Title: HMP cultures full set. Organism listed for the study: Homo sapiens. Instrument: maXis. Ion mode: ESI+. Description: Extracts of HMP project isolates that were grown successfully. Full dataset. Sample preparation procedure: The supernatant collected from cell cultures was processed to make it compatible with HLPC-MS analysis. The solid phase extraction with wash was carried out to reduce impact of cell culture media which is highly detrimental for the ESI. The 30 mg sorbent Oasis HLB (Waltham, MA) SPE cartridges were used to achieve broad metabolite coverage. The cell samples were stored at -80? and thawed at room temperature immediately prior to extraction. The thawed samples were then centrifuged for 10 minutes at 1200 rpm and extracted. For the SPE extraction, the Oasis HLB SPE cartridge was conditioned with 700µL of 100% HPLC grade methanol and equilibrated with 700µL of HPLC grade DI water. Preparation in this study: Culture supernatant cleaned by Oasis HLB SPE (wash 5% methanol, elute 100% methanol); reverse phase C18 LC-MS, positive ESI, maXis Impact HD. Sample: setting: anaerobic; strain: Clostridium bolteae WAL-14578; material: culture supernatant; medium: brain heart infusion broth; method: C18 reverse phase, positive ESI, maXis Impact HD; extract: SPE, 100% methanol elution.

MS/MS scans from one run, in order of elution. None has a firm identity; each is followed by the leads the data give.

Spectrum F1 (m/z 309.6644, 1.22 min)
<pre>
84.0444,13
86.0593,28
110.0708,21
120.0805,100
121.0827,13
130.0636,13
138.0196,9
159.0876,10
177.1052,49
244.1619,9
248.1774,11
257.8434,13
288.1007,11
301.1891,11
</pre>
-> Low-mass fragments fit 86.0593 C4H8NO+, 84.0444 C4H6NO+.

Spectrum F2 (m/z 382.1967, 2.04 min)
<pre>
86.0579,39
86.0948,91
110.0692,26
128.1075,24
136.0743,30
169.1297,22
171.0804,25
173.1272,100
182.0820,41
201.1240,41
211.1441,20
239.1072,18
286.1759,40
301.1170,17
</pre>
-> Ion formula probably C18H28N3O6+. (p = 0.57).
Peaks: 128.1075 C7H14NO+ | 136.0743 C8H10NO+ | 171.0804 C12H11O+ | 173.1272 C8H17N2O2+ | 182.0820 C9H12NO3+ | 201.1240 C9H17N2O3+ (loss of C9H11NO3) | 211.1441 C11H19N2O2+ (loss of C7H9NO4) | 239.1072 C16H15O2+ (loss of C2H13N3O4) | 286.1759 C13H24N3O4+ (loss of C5H4O2) | 301.1170 C16H17N2O4+ (loss of C2H11NO2)
Chance of each structure for C18H27N3O6 [M+H]+: Ser-Ile-Tyr, CCC(C)C(NC(=O)C(N)CO)C(=O)NC(Cc1ccc(O)cc1)C(=O)O: 10% | Leu-Ser-Tyr, CC(C)CC(N)C(=O)NC(CO)C(=O)NC(Cc1ccc(O)cc1)C(=O)O: 8% | Ser-Leu-Tyr, CC(C)CC(NC(=O)C(N)CO)C(=O)NC(Cc1ccc(O)cc1)C(=O)O: 5% | none of these: 77%

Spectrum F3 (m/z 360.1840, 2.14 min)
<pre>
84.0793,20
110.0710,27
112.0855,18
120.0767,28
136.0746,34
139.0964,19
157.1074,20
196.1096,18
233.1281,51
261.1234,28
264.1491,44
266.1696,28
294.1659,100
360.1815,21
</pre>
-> Low-mass fragments fit 84.0793 C5H10N+.

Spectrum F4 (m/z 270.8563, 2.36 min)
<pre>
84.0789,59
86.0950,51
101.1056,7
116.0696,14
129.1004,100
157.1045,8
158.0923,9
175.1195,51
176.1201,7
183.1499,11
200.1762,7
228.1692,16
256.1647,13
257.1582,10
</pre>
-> Unknown.
